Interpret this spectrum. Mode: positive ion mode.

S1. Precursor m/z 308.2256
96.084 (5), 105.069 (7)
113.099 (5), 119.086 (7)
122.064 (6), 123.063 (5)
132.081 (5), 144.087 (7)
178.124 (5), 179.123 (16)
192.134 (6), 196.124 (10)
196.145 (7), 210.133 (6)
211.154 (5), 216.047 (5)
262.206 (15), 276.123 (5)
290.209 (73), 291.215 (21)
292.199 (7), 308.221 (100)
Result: Small ions: 132.081 C9H10N+. RT 4.0 min.

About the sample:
Source given for the study: animalia
Instrument: maXis
Preparation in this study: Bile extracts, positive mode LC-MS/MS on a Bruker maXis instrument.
Method: positive mode LC-MS/MS, maXis
Material: bile
Data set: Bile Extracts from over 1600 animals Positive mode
